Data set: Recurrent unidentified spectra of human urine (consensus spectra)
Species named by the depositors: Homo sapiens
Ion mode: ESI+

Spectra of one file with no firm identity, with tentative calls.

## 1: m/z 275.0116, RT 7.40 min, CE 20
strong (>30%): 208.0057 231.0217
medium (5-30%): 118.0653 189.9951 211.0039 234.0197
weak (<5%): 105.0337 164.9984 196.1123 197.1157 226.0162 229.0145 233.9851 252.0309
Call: Probably not a sample metabolite as such: iron adduct ion, FeC11H11N2O3+. A better scan would help confirm this. Estimated probability 0.73.

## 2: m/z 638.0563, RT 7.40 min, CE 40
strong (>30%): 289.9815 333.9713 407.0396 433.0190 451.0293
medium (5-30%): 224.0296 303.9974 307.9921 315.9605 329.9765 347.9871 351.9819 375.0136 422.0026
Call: Likely inorganic or metal-containing ion. A better scan would help confirm this. Estimated probability 0.78.

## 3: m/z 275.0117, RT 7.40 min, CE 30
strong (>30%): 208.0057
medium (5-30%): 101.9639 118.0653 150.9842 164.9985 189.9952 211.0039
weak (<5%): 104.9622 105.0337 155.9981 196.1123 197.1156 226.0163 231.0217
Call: Probably not a sample metabolite as such: iron adduct ion, FeC11H11N2O3+. Estimated probability 0.81.

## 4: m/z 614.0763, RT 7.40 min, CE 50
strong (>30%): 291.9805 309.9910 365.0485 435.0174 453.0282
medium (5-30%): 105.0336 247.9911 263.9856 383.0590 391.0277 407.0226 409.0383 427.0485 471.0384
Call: Likely inorganic or metal-containing ion. A better scan would help confirm this. Estimated probability 0.78.

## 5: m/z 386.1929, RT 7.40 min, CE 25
strong (>30%): 210.1604 [C11H20N3O+ (C6H8O6 lost)]
medium (5-30%): 95.0607 [C5H7N2+] 112.0872 [C5H10N3+] 192.1499 [C11H18N3+ (C6H10O7 lost)]
weak (<5%): 105.0338 207.0166 319.0562 327.0407 344.9959 386.1931 [C17H28N3O7+ (precursor)]
Call: Likely formula C17H27N3O7 ([M+H]+, ion C17H28N3O7+). Class: Organooxygen compounds. Estimated probability 0.79.
Ranked candidates for C17H27N3O7 [M+H]+: 21% CCCCCC(=O)NCCc1cncn1C1OC(C(=O)O)C(O)C(O)C1O (in silico) | 79% other

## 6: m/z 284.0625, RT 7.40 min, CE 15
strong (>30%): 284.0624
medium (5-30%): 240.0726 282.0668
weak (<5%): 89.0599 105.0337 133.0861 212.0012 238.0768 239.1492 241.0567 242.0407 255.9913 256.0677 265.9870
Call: Neutral losses: HNCO to 241.0567, CO2 to 240.0726. Low-mass fragments fit 133.0861 C6H13O3+, 89.0599 C4H9O2+.

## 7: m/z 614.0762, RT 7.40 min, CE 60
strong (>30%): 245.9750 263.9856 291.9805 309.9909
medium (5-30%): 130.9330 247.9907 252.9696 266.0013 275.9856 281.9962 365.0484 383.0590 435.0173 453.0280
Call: Likely inorganic or metal-containing ion. Estimated probability 0.80.

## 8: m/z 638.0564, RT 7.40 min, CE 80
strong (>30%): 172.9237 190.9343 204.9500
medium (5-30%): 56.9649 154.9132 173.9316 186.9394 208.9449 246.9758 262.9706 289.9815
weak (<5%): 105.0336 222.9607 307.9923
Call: Likely inorganic or metal-containing ion. Estimated probability 0.65.

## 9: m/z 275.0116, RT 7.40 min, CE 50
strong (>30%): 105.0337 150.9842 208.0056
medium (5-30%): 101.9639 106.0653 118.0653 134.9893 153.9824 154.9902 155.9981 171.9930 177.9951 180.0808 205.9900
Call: Probably not a sample metabolite as such: iron adduct ion, FeC11H11N2O3+. Estimated probability 0.75.

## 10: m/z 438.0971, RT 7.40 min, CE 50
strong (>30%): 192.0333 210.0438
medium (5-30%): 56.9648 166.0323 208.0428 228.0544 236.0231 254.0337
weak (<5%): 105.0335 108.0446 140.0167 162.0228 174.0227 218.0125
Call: Tentative formulas, best first: C18H20N3O8S+ (score 0.83, explains 87%). If right, neutral C18H19N3O8S, [M+H]+. Assuming C18H20N3O8S+: fragments: 254.0337 C7H12NO7S+, 236.0231 C7H10NO6S+, 228.0544 C6H14NO6S+, 210.0438 C6H12NO5S+, 208.0428 C10H10NO2S+, 192.0333 C6H10NO4S+, 174.0227 C6H8NO3S+, 166.0323 C8H8NOS+.

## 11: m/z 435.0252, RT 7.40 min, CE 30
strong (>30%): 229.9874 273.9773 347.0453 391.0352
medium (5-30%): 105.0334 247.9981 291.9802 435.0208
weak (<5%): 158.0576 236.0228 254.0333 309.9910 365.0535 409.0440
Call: Neutral losses: CO2 to 391.0352. Low-mass fragments fit 105.0334 C7H5O+.

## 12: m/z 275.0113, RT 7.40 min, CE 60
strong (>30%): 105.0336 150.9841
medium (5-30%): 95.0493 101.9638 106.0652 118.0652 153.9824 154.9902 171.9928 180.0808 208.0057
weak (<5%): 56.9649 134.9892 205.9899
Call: Probably not a sample metabolite as such: iron adduct ion, FeC11H11N2O3+. Estimated probability 0.75.

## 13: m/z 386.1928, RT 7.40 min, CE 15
strong (>30%): 210.1604 [C11H20N3O+ (C6H8O6 lost)]
medium (5-30%): 386.1930 [C17H28N3O7+ (precursor)]
weak (<5%): 319.0560 342.0642 344.9957
Call: Tentative composition C17H28N3O7+. Estimated probability 0.64.

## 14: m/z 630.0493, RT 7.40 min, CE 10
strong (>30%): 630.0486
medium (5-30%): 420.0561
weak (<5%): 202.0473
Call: Likely inorganic or metal-containing ion. A better scan would help confirm this. Estimated probability 0.77.

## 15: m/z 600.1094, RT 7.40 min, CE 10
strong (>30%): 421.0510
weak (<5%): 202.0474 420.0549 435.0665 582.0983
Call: Tentative formulas, best first: C22H28NNaO15P+ (score 0.81, explains 100%). If right, neutral C22H28NO15P, [M+Na]+. Assuming C22H28NNaO15P+: fragment formulas: 582.0983 C22H26NNaO14P+, 421.0510 C13H19NaO12P+.
